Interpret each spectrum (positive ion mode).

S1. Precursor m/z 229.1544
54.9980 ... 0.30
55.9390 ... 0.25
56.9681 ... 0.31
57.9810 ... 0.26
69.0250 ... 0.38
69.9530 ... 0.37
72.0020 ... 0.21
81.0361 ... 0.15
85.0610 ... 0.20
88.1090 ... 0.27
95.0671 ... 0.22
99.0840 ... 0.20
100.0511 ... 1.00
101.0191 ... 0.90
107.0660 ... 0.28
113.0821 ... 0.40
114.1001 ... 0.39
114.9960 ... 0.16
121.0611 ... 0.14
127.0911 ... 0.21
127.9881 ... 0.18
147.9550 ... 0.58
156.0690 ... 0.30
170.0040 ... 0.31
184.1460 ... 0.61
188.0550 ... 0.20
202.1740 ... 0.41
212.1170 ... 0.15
Ion formula probably C11H21N2O3+. A better scan would help confirm this. Much of the strong signal is not assigned to this ion. Eluted at 41.8 min.

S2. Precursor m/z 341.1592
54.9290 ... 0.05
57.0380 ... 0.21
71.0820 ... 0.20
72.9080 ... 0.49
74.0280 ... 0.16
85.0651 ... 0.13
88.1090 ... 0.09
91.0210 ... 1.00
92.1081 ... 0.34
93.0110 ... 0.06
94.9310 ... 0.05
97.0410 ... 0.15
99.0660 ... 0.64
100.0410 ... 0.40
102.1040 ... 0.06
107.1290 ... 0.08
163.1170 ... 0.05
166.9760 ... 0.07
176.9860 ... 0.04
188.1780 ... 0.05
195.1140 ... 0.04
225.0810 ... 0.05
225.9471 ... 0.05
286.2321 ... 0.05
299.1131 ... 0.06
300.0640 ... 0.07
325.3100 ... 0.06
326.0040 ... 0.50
No formula scored well. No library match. Eluted at 41.8 min.

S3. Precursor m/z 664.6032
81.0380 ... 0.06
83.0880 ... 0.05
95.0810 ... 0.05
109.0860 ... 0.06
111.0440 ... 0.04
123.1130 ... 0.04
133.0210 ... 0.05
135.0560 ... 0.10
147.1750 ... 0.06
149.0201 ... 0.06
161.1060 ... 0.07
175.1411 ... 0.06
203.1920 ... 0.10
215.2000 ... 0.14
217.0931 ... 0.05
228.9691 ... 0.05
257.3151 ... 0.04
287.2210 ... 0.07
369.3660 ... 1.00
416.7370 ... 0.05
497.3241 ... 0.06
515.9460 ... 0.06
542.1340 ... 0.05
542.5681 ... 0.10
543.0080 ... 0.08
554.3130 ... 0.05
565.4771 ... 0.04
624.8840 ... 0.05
Ion formula probably C45H78NO2+. A better scan would help confirm this. Much of the strong signal is not assigned to this ion. Eluted at 41.8 min.

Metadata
Source: Homo sapiens
Acquired on: Orbitrap Eclipse
Preparation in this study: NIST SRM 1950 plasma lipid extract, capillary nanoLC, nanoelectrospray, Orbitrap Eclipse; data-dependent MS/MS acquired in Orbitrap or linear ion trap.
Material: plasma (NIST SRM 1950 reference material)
Method: MS/MS in quadrupole linear ion trap
Title: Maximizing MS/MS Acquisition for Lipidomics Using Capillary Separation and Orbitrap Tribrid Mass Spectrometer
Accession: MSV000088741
